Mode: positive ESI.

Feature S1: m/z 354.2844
59.0484 999 C3H7O+
57.0702 684 C4H9+
55.0538 285 C4H7+
164.8721 184
60.0521 181
87.0439 173 C4H7O2+
103.0726 109
51.9408 96
69.0702 92 C5H9+
55.9345 85
89.0591 72 C4H9O2+
109.0646 71 C7H9O+
70.9567 62
57.0338 60 C3H5O+
67.0542 57 C5H7+
202.0771 53
209.0596 53
133.1023 51
182.8930 50
163.0398 50
90.9761 50
95.0165 45
165.0673 44
73.0473 43
294.0940 41
99.0469 40
161.1315 40
88.9512 40
Annotation?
Tentative composition C17H40NO6+. Observed at 600 s.

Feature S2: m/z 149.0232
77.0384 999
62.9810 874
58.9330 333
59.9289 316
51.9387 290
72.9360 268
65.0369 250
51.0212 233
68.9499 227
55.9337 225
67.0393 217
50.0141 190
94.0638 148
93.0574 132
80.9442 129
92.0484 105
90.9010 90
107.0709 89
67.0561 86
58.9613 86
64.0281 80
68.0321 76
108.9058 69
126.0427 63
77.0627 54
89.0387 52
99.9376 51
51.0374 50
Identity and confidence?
Ion formula C8H5O3+; adduct and structure open. Much of the strong signal is not assigned to this ion. Observed at 526 s.

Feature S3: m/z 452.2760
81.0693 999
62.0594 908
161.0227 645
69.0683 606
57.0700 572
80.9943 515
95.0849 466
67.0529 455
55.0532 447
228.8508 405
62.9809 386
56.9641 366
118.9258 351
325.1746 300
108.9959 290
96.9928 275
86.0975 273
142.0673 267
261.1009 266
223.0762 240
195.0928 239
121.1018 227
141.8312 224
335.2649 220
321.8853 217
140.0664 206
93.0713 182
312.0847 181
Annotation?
Tentative composition C21H43NO7P+. A better scan would help confirm this. Observed at 597 s.

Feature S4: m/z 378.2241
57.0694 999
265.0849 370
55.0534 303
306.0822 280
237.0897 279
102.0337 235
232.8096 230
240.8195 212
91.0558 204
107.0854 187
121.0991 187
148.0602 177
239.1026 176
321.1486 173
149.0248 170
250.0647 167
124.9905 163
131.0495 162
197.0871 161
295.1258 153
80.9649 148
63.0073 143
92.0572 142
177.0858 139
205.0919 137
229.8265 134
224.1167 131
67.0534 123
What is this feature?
Tentatively Amiselimod, CCCCCCCOc1ccc(CCC(N)(CO)CO)cc1C(F)(F)F (C19H30F3NO3, [M+H]+). Much of the strong signal is not assigned to this ion. Observed at 559 s.

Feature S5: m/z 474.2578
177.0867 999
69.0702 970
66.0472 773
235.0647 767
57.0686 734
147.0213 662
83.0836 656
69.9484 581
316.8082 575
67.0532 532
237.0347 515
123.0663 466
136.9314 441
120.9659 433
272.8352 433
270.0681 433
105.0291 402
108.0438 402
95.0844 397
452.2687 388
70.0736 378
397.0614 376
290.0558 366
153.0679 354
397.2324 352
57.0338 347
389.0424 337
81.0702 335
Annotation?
Tentative composition C21H42NNaO7P+. This ion alone may not settle the call. Observed at 594 s.

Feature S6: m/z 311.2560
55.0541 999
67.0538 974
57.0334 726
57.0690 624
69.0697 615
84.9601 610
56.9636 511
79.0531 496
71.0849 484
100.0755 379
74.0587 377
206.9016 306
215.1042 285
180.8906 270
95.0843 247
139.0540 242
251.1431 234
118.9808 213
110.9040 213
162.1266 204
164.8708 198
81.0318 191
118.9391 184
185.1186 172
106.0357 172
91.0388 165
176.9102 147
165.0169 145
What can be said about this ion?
Fragments with one fitting formula: 100.0755 C5H10NO+, 91.0388 C3H7O3+, 71.0849 C5H11+, 69.0697 C5H9+, 67.0538 C5H7+, 57.0334 C3H5O+, 55.0541 C4H7+. Observed at 582 s.

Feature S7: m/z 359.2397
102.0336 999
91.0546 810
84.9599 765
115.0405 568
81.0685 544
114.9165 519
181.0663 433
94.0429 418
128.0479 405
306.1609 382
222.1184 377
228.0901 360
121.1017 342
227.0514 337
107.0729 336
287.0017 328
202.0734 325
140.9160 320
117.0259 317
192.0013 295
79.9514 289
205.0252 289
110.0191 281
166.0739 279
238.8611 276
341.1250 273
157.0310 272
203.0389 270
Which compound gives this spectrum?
Fragments with one fitting formula: 121.1017 C9H13+, 102.0336 C7H4N+, 91.0546 C7H7+. Observed at 602 s.

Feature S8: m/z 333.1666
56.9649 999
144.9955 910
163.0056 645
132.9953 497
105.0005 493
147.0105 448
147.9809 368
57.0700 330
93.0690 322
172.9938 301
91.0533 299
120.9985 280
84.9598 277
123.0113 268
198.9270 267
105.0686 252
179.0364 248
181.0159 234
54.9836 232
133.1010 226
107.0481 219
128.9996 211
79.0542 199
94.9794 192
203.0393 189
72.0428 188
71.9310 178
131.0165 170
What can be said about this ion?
Tentative composition C15H21N6O3+. A better scan would help confirm this. Much of the strong signal is not assigned to this ion. Observed at 529 s.

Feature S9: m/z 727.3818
337.1585 999
177.0880 691
369.1846 560
207.0988 508
413.2104 378
727.3807 308 C27H52N12NaO10+ precursor
310.1476 214
622.3011 187 C23H41N11NaO8+
381.1847 183
338.1607 168
695.3547 136 C26H48N12NaO9+ loss of CH4O
383.1996 100
261.1060 97
414.2141 85
370.1878 82
221.1144 70
623.3040 69
367.1692 68
696.3586 64
305.1334 64
590.2766 63
663.3276 63
178.0917 60
349.1587 56
283.1515 49
339.1667 42
351.1742 39
208.1016 39
Identity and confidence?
Tentative composition C27H52N12NaO10+. Observed at 571 s.
Possible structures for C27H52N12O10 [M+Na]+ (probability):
  COCN(COC)c1nc(N(COC)COC)nc(N(COC)CN(COC)c2nc(N(COC)COC)nc(N(COC)COC)n2)n1, p=46%
  none of these, p=54%

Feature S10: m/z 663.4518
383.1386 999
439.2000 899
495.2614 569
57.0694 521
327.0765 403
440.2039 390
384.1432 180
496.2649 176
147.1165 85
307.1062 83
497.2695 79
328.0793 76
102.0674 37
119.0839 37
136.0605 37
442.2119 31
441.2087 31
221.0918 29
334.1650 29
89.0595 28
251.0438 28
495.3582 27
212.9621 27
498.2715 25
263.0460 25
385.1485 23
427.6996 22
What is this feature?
[M+H]+ of C42H63O4P; probably Tris(2,4-di-tert-butylphenyl)phosphate, CC(C)(C)c1ccc(OP(=O)(Oc2ccc(C(C)(C)C)cc2C(C)(C)C)Oc2ccc(C(C)(C)C)cc2C(C)(C)C)c(C(C)(C)C)c1 or a near isomer. Observed at 585 s.

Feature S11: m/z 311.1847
57.0694 999 C4H9+
111.0437 326 C6H7O2+
55.0173 310 C3H3O+
83.0497 205 C5H7O+
65.0392 157 C5H5+
81.0706 149 C6H9+
97.0648 138 C6H9O+
51.9399 111
109.0286 109 C6H5O2+
68.9983 108
55.0539 105 C4H7+
149.0228 100 C8H5O3+
164.8703 95
68.9802 94
163.1106 92 C11H15O+
67.0537 90 C5H7+
71.0140 85
124.0220 78
105.0434 77
136.8694 76
236.8502 74
107.0846 71 C8H11+
70.0624 68
82.9785 64
241.0593 64
244.0849 64
214.8700 64
191.0845 63
What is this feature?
Tentative composition C17H27O5+. Observed at 532 s.

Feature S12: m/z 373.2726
105.0697 999 C8H9+
55.0541 938 C4H7+
95.0849 841 C7H11+
67.0540 782 C5H7+
81.0697 710 C6H9+
93.0693 704 C7H9+
57.0695 599 C4H9+
91.0538 574 C7H7+
79.0542 545 C6H7+
107.0862 517 C8H11+
131.0860 477 C10H11+
82.0217 403
158.1056 300
83.0479 294
121.1026 258
133.0997 232
77.9986 232
69.0696 215 C5H9+
129.0687 207 C10H9+
82.0740 204
71.0487 192 C4H7O+
123.0820 180
159.1178 172
85.0631 172
68.0570 163
59.0482 159 C3H7O+
121.0635 154
145.1001 154 C11H13+
Identity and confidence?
Tentative composition C24H37O3+. Observed at 547 s.

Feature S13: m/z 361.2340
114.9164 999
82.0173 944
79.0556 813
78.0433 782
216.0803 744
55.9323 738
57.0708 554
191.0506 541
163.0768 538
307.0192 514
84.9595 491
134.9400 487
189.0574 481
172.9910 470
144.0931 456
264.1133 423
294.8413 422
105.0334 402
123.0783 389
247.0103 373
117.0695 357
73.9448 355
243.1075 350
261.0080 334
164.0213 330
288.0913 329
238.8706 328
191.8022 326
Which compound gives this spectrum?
Fragments with one fitting formula: 117.0695 C9H9+. Observed at 535 s.

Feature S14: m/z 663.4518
439.2010 999 C26H32O4P+
383.1393 778 C22H24O4P+
57.0693 650 C4H9+
495.2644 622 C30H40O4P+
327.0760 470 C18H16O4P+
440.2047 279
496.2679 229
328.0803 222
384.1405 216
251.0442 129
59.9183 108
147.1178 105
441.2267 52
252.0471 49
58.0741 47
307.1056 45
153.0700 40 C12H9+
551.3253 39
363.8925 34
329.0825 32
59.9487 32
91.0456 31
383.0710 31
96.9375 30
308.1093 27
138.0864 24
147.0901 23
383.7982 22
Best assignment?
[M+H]+ of C42H63O4P; probably Tris(2,4-di-tert-butylphenyl)phosphate, CC(C)(C)c1ccc(OP(=O)(Oc2ccc(C(C)(C)C)cc2C(C)(C)C)Oc2ccc(C(C)(C)C)cc2C(C)(C)C)c(C(C)(C)C)c1 or a near isomer. Class: Organic phosphoric acids and derivatives. Observed at 545 s.
Possible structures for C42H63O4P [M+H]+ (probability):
  Tris(2,4-di-tert-butylphenyl)phosphate, CC(C)(C)c1ccc(OP(=O)(Oc2ccc(C(C)(C)C)cc2C(C)(C)C)Oc2ccc(C(C)(C)C)cc2C(C)(C)C)c(C(C)(C)C)c1, p=40%
  tris(3,5-ditert-butylphenyl) phosphate, CC(C)(C)c1cc(OP(=O)(Oc2cc(C(C)(C)C)cc(C(C)(C)C)c2)Oc2cc(C(C)(C)C)cc(C(C)(C)C)c2)cc(C(C)(C)C)c1, p=3%
  none of these, p=57%

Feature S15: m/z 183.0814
51.0227 999 C4H3+
77.0385 762 C6H5+
115.0542 584 C9H7+ loss of C4H4O
56.9422 229
56.9642 165
95.0490 125 C6H7O+ loss of C7H4
89.0391 112 C7H5+ loss of C6H6O
58.9412 82
78.0420 80
141.0558 74
116.0562 71
96.9362 70
154.0617 69
59.9291 57
90.0449 50
140.0479 45
51.9392 38
55.9329 38
181.0760 35
65.0383 33
106.0357 32
117.0598 29
50.0156 28
179.0582 27
53.0391 25
58.0653 20
What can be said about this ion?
Likely formula C13H10O ([M+H]+, ion C13H11O+). Observed at 554 s.
Possible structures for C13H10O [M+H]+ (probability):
  Benzophenone, O=C(c1ccccc1)c1ccccc1, p=21%
  none of these, p=79%

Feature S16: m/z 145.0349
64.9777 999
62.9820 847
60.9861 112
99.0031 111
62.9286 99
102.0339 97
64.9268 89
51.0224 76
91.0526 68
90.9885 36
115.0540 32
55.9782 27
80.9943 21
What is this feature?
Fragments with one fitting formula: 51.0224 C4H3+. Observed at 563 s.

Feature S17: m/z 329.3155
57.0697 999 C4H9+
71.0850 391 C5H11+
58.0664 232
55.0535 153 C4H7+
95.0849 103 C7H11+
69.0680 100
67.0546 83 C5H7+
82.9785 54
91.0267 53
165.0701 50
160.0602 48
70.0125 45
127.0520 43
84.0717 42
140.9176 41
128.0614 41
112.9007 39
115.0541 36
91.0535 36
55.0275 36
90.9470 35
182.1085 35
107.0719 33
85.1009 32
204.0760 32
112.0158 31
301.0839 30
88.0220 29
Which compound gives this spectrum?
Likely formula C19H40N2O2 ([M+H]+, ion C19H41N2O2+). Class: Fatty Acyls. Observed at 556 s.
Possible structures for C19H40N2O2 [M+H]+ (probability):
  N,N-dimethyl-3-(tetradecanoylamino)propan-1-amine oxide, CCCCCCCCCCCCCC(=O)NCCC[N+](C)(C)[O-], p=53%
  none of these, p=47%

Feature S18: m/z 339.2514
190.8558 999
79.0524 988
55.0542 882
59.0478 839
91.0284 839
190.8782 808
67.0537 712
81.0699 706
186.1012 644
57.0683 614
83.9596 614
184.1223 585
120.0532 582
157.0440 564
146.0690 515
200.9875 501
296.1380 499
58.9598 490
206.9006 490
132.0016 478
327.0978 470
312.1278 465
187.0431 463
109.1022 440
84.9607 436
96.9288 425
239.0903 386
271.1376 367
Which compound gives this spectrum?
Fragments with one fitting formula: 91.0284 C5H3N2+, 81.0699 C6H9+, 67.0537 C5H7+, 55.0542 C4H7+. Observed at 544 s.

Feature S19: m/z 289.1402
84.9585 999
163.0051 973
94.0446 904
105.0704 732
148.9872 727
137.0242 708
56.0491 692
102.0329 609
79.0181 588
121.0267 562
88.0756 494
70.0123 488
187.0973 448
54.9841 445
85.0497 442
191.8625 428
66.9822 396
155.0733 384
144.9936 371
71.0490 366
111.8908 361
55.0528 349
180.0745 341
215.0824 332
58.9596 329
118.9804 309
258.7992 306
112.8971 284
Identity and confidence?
Fragments with one fitting formula: 105.0704 C8H9+, 88.0756 C4H10NO+, 79.0181 C5H3O+, 71.0490 C4H7O+, 56.0491 C3H6N+. Observed at 528 s.

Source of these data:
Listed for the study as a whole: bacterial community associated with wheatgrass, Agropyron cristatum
Acquired on: Agilent iFunnel 6550 Q-ToF LC/MS System
Preparation in this study: Agilent Eclipse C18 column (1.8 um, 2.1x50 mm), water/acetonitrile gradient with 0.1% formic acid, 2-98% in 18 min, 0.4 mL/min; Agilent 6550 Q-ToF, positive mode MS/MS.
Study design: Time-course study of the metabolic stability of control and wheatgrass-associated mixed microbial cultures.
Material: mixed microbial culture
Study: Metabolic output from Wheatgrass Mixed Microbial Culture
